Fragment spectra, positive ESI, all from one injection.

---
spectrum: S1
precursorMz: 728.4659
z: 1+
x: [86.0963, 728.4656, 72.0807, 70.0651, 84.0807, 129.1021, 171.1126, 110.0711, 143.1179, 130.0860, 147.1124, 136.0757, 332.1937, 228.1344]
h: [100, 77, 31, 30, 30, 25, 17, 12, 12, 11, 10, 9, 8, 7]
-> Low-mass fragments fit 171.1126 C8H15N2O2+, 147.1124 C6H15N2O2+, 143.1179 C7H15N2O+, 136.0757 C8H10NO+, 130.0860 C6H12NO2+, 129.1021 C6H13N2O+, 110.0711 C5H8N3+, 86.0963 C5H12N+, 84.0807 C5H10N+, 72.0807 C4H10N+, 70.0651 C4H8N+. Possible markers: 86.0963 (leucine or isoleucine immonium), 84.0807 (lysine or pipecolate immonium), 70.0651 (proline immonium). RT = 3.8 min

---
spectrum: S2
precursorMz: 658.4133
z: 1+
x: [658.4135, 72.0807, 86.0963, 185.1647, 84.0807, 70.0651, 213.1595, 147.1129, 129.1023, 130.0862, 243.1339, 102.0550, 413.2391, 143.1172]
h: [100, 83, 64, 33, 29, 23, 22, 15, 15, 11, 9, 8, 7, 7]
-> Low-mass fragments fit 147.1129 C6H15N2O2+, 130.0862 C6H12NO2+, 129.1023 C6H13N2O+, 102.0550 C4H8NO2+, 86.0963 C5H12N+, 84.0807 C5H10N+, 72.0807 C4H10N+, 70.0651 C4H8N+. Possible markers: 86.0963 (leucine or isoleucine immonium), 84.0807 (lysine or pipecolate immonium), 70.0651 (proline immonium). Formula candidates: C30H56N7O9+ (score 0.11, explains 100%). RT = 3.4 min

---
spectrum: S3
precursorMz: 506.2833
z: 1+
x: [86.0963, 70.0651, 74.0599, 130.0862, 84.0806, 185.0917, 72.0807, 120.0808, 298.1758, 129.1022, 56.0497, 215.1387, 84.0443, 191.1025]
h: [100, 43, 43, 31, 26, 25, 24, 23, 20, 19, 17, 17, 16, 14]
ann: ["C5H12N+", "C4H8N+", "C3H8NO+", "C6H12NO2+", "C5H10N+", "C8H13N2O3+", "C4H10N+", "C8H10N+", "C14H24N3O4+", "C6H13N2O+", "C3H6N+", "C10H19N2O3+", "C4H6NO+", "C7H15N2O4+"]
-> Ion formula probably C21H40N5O9+. Estimated probability 0.65. RT = 3.4 min.
Chance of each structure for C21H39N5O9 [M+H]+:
CC(C)CC(NC(=O)C(NC(=O)C(N)C(C)O)C(C)O)C(=O)NC(C(=O)NC(C)C(=O)O)C(C)O (in silico) 0.11
something else 0.89

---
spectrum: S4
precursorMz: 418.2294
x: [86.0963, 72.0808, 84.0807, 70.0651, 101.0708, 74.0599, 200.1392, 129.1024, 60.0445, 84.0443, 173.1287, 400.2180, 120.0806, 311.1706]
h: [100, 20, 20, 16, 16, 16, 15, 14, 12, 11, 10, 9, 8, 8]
ann: ["C5H12N+", "C4H10N+", "C5H10N+", "C4H8N+", "C4H9N2O+", "C3H8NO+", "C9H18N3O2+", "C6H13N2O+", "C2H6NO+", "C4H6NO+", "C8H17N2O2+", "C17H30N5O6+ (H2O lost)", "C8H10N+", "C14H23N4O4+"]
-> Ion C17H32N5O7+, likely [M+H]+ of C17H31N5O7; structure open. Estimated probability 0.72. RT = 3.1 min

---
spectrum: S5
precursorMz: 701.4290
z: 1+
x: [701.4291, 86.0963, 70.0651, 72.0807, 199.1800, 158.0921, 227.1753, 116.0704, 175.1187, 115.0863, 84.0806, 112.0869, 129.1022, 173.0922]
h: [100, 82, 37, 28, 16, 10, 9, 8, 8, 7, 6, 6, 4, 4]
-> Low-mass fragments fit 158.0921 C6H12N3O2+, 116.0704 C5H10NO2+, 115.0863 C5H11N2O+, 112.0869 C5H10N3+, 86.0963 C5H12N+, 84.0806 C5H10N+, 72.0807 C4H10N+, 70.0651 C4H8N+. Possible markers: 86.0963 (leucine or isoleucine immonium), 70.0651 (proline immonium). RT = 3.4 min

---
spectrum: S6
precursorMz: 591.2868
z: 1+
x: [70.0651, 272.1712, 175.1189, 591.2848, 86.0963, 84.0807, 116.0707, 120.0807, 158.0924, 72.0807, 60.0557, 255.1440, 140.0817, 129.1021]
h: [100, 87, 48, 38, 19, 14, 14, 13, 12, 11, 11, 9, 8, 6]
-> Low-mass fragments fit 158.0924 C6H12N3O2+, 140.0817 C6H10N3O+, 129.1021 C6H13N2O+, 120.0807 C8H10N+, 116.0707 C5H10NO2+, 86.0963 C5H12N+, 84.0807 C5H10N+, 72.0807 C4H10N+, 70.0651 C4H8N+. Possible markers: 86.0963 (leucine or isoleucine immonium), 70.0651 (proline immonium). RT = 3.2 min

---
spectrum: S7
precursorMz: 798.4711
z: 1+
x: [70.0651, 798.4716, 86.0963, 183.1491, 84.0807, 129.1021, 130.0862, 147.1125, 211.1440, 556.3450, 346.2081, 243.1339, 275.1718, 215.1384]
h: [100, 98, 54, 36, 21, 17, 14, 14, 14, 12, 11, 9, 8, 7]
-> Low-mass fragments fit 147.1125 C6H15N2O2+, 130.0862 C6H12NO2+, 129.1021 C6H13N2O+, 86.0963 C5H12N+, 84.0807 C5H10N+, 70.0651 C4H8N+. Possible markers: 86.0963 (leucine or isoleucine immonium), 84.0807 (lysine or pipecolate immonium), 70.0651 (proline immonium). RT = 3.5 min

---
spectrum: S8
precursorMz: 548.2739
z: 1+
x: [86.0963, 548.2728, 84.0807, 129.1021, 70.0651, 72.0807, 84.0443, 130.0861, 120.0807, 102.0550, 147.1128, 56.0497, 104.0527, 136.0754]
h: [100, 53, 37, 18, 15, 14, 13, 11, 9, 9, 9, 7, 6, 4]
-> Low-mass fragments fit 147.1128 C6H15N2O2+, 130.0861 C6H12NO2+, 129.1021 C6H13N2O+, 120.0807 C8H10N+, 102.0550 C4H8NO2+, 86.0963 C5H12N+, 84.0807 C5H10N+, 84.0443 C4H6NO+, 72.0807 C4H10N+, 70.0651 C4H8N+, 56.0497 C3H6N+. Possible markers: 86.0963 (leucine or isoleucine immonium), 84.0807 (lysine or pipecolate immonium). Formula candidates: C31H38N3O6+ (score 0.18, explains 90%). RT = 3.7 min

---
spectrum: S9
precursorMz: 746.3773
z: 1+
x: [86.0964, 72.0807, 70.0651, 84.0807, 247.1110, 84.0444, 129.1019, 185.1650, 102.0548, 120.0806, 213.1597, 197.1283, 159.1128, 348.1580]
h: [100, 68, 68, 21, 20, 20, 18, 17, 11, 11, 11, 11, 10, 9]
ann: ["C5H12N+", "C4H10N+", "C4H8N+", "C5H10N+", null, "C4H6NO+", "C6H13N2O+", "C10H21N2O+", "C4H8NO2+", "C8H10N+", "C11H21N2O2+", "C10H17N2O2+", "C7H15N2O2+", null]
-> Ion formula probably C32H56N7O11S+. Estimated probability 0.52. RT = 4.2 min

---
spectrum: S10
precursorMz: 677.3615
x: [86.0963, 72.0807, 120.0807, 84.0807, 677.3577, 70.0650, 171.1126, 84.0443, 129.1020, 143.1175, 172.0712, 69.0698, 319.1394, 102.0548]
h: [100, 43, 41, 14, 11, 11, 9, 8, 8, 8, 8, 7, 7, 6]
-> Low-mass fragments fit 172.0712 C6H10N3O3+, 171.1126 C8H15N2O2+, 143.1175 C7H15N2O+, 129.1020 C6H13N2O+, 120.0807 C8H10N+, 102.0548 C4H8NO2+, 86.0963 C5H12N+, 84.0807 C5H10N+, 84.0443 C4H6NO+, 72.0807 C4H10N+, 70.0650 C4H8N+, 69.0698 C5H9+. Possible markers: 120.0807 (phenylalanine immonium), 86.0963 (leucine or isoleucine immonium). Formula candidates: C35H53N2O11+ (score 0.14, explains 92%); C30H53N4O13+ (score 0.13, explains 100%). RT = 4.1 min

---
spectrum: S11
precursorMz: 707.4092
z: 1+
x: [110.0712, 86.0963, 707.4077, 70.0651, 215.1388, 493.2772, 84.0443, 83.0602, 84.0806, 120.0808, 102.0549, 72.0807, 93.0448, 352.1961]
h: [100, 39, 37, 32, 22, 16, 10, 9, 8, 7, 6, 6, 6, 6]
ann: ["C5H8N3+", "C5H12N+", "C33H55N8O9+ precursor", "C4H8N+", "C10H19N2O3+", null, "C4H6NO+", "C4H7N2+", "C5H10N+", "C8H10N+", "C4H8NO2+", "C4H10N+", "C5H5N2+", "C15H30NO8+"]
-> Ion formula probably C33H55N8O9+. Estimated probability 0.51. RT = 3.9 min

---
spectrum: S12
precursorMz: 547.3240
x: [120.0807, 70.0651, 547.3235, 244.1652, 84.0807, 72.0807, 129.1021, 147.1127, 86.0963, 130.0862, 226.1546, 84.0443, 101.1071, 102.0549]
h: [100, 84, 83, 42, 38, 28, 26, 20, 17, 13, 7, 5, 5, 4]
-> Low-mass fragments fit 147.1127 C6H15N2O2+, 130.0862 C6H12NO2+, 129.1021 C6H13N2O+, 120.0807 C8H10N+, 86.0963 C5H12N+, 84.0807 C5H10N+, 84.0443 C4H6NO+, 72.0807 C4H10N+, 70.0651 C4H8N+. Possible markers: 120.0807 (phenylalanine immonium), 86.0963 (leucine or isoleucine immonium), 84.0807 (lysine or pipecolate immonium). RT = 3.5 min

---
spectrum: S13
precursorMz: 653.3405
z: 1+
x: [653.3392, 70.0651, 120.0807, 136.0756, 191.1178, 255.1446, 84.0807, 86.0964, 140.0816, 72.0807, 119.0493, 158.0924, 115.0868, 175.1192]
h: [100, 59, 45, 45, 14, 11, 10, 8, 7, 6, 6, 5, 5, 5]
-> Low-mass fragments fit 158.0924 C6H12N3O2+, 140.0816 C6H10N3O+, 136.0756 C8H10NO+, 120.0807 C8H10N+, 115.0868 C5H11N2O+, 86.0964 C5H12N+, 84.0807 C5H10N+, 72.0807 C4H10N+, 70.0651 C4H8N+. Possible markers: 136.0756 (tyrosine immonium), 120.0807 (phenylalanine immonium), 84.0807 (lysine or pipecolate immonium). RT = 3.5 min

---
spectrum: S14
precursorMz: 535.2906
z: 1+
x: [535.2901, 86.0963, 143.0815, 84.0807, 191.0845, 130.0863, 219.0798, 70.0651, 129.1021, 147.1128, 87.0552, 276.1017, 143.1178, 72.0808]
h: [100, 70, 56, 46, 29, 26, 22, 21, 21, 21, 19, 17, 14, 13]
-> Low-mass fragments fit 147.1128 C6H15N2O2+, 143.1178 C7H15N2O+, 143.0815 C6H11N2O2+, 130.0863 C6H12NO2+, 129.1021 C6H13N2O+, 87.0552 C3H7N2O+, 86.0963 C5H12N+, 84.0807 C5H10N+, 72.0808 C4H10N+, 70.0651 C4H8N+. Possible markers: 86.0963 (leucine or isoleucine immonium), 84.0807 (lysine or pipecolate immonium), 70.0651 (proline immonium). Formula candidates: C30H39N4O5+ (score 0.12, explains 90%). RT = 3.1 min

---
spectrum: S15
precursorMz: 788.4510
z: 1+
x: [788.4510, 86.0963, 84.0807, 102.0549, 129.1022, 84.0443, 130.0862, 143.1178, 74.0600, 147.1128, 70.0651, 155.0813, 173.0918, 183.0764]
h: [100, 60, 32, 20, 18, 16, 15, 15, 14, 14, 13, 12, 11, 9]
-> Low-mass fragments fit 173.0918 C7H13N2O3+, 155.0813 C7H11N2O2+, 147.1128 C6H15N2O2+, 143.1178 C7H15N2O+, 130.0862 C6H12NO2+, 129.1022 C6H13N2O+, 102.0549 C4H8NO2+, 86.0963 C5H12N+, 84.0807 C5H10N+, 84.0443 C4H6NO+, 74.0600 C3H8NO+, 70.0651 C4H8N+. Possible markers: 86.0963 (leucine or isoleucine immonium), 84.0807 (lysine or pipecolate immonium), 84.0443 (glutamate or glutamine fragment). RT = 3.6 min

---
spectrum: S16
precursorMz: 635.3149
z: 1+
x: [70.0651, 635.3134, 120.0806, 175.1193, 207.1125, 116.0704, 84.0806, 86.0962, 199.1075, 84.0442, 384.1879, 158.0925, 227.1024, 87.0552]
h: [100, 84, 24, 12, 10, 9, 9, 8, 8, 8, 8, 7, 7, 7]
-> Low-mass fragments fit 158.0925 C6H12N3O2+, 120.0806 C8H10N+, 116.0704 C5H10NO2+, 87.0552 C3H7N2O+, 86.0962 C5H12N+, 84.0806 C5H10N+, 84.0442 C4H6NO+, 70.0651 C4H8N+. Possible markers: 120.0806 (phenylalanine immonium), 70.0651 (proline immonium). RT = 3.2 min

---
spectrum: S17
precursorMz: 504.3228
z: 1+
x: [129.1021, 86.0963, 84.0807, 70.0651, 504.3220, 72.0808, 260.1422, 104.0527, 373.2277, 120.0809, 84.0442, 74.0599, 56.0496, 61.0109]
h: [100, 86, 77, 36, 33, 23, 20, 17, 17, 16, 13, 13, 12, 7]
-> Low-mass fragments fit 129.1021 C6H13N2O+, 120.0809 C8H10N+, 86.0963 C5H12N+, 84.0807 C5H10N+, 84.0442 C4H6NO+, 74.0599 C3H8NO+, 72.0808 C4H10N+, 70.0651 C4H8N+, 56.0496 C3H6N+. Possible markers: 120.0809 (phenylalanine immonium), 86.0963 (leucine or isoleucine immonium), 84.0807 (lysine or pipecolate immonium). RT = 3.9 min

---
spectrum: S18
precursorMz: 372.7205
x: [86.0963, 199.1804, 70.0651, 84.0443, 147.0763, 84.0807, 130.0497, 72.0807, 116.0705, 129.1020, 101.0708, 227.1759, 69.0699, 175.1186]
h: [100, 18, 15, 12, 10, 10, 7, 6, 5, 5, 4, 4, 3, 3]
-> Low-mass fragments fit 147.0763 C5H11N2O3+, 130.0497 C5H8NO3+, 86.0963 C5H12N+, 84.0807 C5H10N+, 84.0443 C4H6NO+, 72.0807 C4H10N+, 70.0651 C4H8N+. Possible markers: 86.0963 (leucine or isoleucine immonium), 70.0651 (proline immonium). RT = 3.1 min

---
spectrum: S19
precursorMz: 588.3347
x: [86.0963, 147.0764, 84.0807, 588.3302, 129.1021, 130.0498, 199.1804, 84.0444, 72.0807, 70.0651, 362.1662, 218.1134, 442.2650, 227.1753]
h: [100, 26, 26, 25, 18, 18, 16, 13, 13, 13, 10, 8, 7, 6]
ann: ["C5H12N+", "C5H11N2O3+", "C5H10N+", "C25H46N7O9+ precursor", "C6H13N2O+", "C5H8NO3+", "C11H23N2O+", "C4H6NO+", "C4H10N+", "C4H8N+", "C13H24N5O7+", "C8H16N3O4+", "C20H36N5O6+", "C12H23N2O2+"]
-> Ion C25H46N7O9+, likely [M+H]+ of C25H45N7O9; structure open. Class: Polypeptides. Estimated probability 0.89. RT = 3.4 min

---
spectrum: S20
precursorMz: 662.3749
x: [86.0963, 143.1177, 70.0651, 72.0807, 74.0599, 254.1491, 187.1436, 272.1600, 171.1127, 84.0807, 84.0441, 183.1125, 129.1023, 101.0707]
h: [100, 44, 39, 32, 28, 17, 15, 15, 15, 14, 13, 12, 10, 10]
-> Low-mass fragments fit 171.1127 C8H15N2O2+, 143.1177 C7H15N2O+, 129.1023 C6H13N2O+, 101.0707 C4H9N2O+, 86.0963 C5H12N+, 84.0807 C5H10N+, 84.0441 C4H6NO+, 74.0599 C3H8NO+, 72.0807 C4H10N+, 70.0651 C4H8N+. Possible markers: 86.0963 (leucine or isoleucine immonium), 70.0651 (proline immonium). Formula candidates: C33H52N5O9+ (score 0.16, explains 100%). RT = 3.9 min

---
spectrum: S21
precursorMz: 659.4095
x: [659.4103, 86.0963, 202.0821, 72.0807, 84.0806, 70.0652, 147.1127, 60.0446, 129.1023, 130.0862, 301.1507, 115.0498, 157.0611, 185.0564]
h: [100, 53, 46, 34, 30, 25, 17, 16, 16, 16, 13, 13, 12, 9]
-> Low-mass fragments fit 157.0611 C6H9N2O3+, 147.1127 C6H15N2O2+, 130.0862 C6H12NO2+, 129.1023 C6H13N2O+, 115.0498 C4H7N2O2+, 86.0963 C5H12N+, 84.0806 C5H10N+, 72.0807 C4H10N+, 70.0652 C4H8N+, 60.0446 C2H6NO+. Possible markers: 86.0963 (leucine or isoleucine immonium), 84.0806 (lysine or pipecolate immonium), 70.0652 (proline immonium). RT = 3.3 min

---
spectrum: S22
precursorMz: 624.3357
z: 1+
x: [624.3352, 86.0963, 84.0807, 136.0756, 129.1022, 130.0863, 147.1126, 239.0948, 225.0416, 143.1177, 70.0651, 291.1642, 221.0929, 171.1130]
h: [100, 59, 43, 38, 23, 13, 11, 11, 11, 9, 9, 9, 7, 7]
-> Low-mass fragments fit 171.1130 C8H15N2O2+, 147.1126 C6H15N2O2+, 143.1177 C7H15N2O+, 136.0756 C8H10NO+, 130.0863 C6H12NO2+, 129.1022 C6H13N2O+, 86.0963 C5H12N+, 84.0807 C5H10N+, 70.0651 C4H8N+. Possible markers: 136.0756 (tyrosine immonium), 86.0963 (leucine or isoleucine immonium), 84.0807 (lysine or pipecolate immonium). RT = 3.2 min

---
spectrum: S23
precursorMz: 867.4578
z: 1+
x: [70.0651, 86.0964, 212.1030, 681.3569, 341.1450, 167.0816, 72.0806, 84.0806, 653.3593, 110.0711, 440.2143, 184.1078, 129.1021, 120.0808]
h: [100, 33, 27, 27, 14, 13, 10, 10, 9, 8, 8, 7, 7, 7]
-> Low-mass fragments fit 167.0816 C8H11N2O2+, 129.1021 C6H13N2O+, 120.0808 C8H10N+, 110.0711 C5H8N3+, 86.0964 C5H12N+, 84.0806 C5H10N+, 72.0806 C4H10N+, 70.0651 C4H8N+. Possible markers: 86.0964 (leucine or isoleucine immonium), 70.0651 (proline immonium). RT = 3.9 min

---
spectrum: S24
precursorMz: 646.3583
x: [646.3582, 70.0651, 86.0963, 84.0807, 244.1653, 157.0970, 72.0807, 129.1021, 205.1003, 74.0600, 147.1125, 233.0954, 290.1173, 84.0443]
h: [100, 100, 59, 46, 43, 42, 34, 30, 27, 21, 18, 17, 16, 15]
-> Low-mass fragments fit 157.0970 C7H13N2O2+, 147.1125 C6H15N2O2+, 129.1021 C6H13N2O+, 86.0963 C5H12N+, 84.0807 C5H10N+, 84.0443 C4H6NO+, 74.0600 C3H8NO+, 72.0807 C4H10N+, 70.0651 C4H8N+. Possible markers: 86.0963 (leucine or isoleucine immonium), 84.0807 (lysine or pipecolate immonium), 70.0651 (proline immonium). Formula candidates: C36H48N5O6+ (score 0.09, explains 94%). RT = 3.6 min

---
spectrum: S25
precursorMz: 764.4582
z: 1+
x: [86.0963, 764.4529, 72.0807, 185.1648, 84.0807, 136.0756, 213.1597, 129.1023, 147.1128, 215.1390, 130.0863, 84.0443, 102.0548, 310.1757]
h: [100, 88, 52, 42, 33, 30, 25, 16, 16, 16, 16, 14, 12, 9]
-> Low-mass fragments fit 147.1128 C6H15N2O2+, 136.0756 C8H10NO+, 130.0863 C6H12NO2+, 129.1023 C6H13N2O+, 102.0548 C4H8NO2+, 86.0963 C5H12N+, 84.0807 C5H10N+, 84.0443 C4H6NO+, 72.0807 C4H10N+. Possible markers: 136.0756 (tyrosine immonium), 86.0963 (leucine or isoleucine immonium), 84.0807 (lysine or pipecolate immonium). RT = 3.8 min

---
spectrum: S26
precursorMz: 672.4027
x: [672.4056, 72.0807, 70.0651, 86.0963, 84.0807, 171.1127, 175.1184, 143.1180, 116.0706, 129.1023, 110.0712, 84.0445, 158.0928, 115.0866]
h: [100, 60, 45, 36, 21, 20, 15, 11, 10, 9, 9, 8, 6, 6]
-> Low-mass fragments fit 171.1127 C8H15N2O2+, 143.1180 C7H15N2O+, 129.1023 C6H13N2O+, 116.0706 C5H10NO2+, 115.0866 C5H11N2O+, 110.0712 C5H8N3+, 86.0963 C5H12N+, 84.0807 C5H10N+, 84.0445 C4H6NO+, 72.0807 C4H10N+, 70.0651 C4H8N+. Possible markers: 86.0963 (leucine or isoleucine immonium), 84.0807 (lysine or pipecolate immonium), 70.0651 (proline immonium). RT = 3.5 min

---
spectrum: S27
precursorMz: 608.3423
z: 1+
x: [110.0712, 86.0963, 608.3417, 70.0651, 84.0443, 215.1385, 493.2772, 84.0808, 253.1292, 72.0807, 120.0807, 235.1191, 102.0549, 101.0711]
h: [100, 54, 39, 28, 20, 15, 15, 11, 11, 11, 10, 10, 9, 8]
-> Low-mass fragments fit 120.0807 C8H10N+, 110.0712 C5H8N3+, 102.0549 C4H8NO2+, 101.0711 C4H9N2O+, 86.0963 C5H12N+, 84.0808 C5H10N+, 84.0443 C4H6NO+, 72.0807 C4H10N+, 70.0651 C4H8N+. Possible markers: 110.0712 (histidine immonium), 86.0963 (leucine or isoleucine immonium), 84.0443 (glutamate or glutamine fragment). RT = 3.7 min

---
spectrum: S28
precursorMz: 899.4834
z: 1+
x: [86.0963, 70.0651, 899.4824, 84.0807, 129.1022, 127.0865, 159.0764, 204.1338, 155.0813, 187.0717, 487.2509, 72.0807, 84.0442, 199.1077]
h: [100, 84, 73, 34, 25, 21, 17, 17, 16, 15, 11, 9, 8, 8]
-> Low-mass fragments fit 159.0764 C6H11N2O3+, 155.0813 C7H11N2O2+, 129.1022 C6H13N2O+, 127.0865 C6H11N2O+, 86.0963 C5H12N+, 84.0807 C5H10N+, 84.0442 C4H6NO+, 72.0807 C4H10N+, 70.0651 C4H8N+. Possible markers: 86.0963 (leucine or isoleucine immonium), 84.0807 (lysine or pipecolate immonium), 70.0651 (proline immonium). RT = 3.7 min

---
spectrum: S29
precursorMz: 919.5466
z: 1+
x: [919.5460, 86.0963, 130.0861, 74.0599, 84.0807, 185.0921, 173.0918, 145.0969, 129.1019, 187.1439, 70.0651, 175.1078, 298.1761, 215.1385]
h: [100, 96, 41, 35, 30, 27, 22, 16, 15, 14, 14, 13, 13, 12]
ann: ["C40H75N10O14+ precursor", "C5H12N+", "C6H12NO2+", "C3H8NO+", "C5H10N+", "C8H13N2O3+", "C7H13N2O3+", "C6H13N2O2+", "C6H13N2O+", "C9H19N2O2+", "C4H8N+", "C7H15N2O3+", null, "C10H19N2O3+"]
-> Ion formula probably C40H75N10O14+. Another ion of the same compound would help confirm this. Estimated probability 0.71. RT = 3.7 min

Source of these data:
Source: Mus musculus
MS platform: Q Exactive
Extract: 70% methanol
Genotype: wild type
Material: feces
Study: BAAT knockout mouse metabolome
Accession: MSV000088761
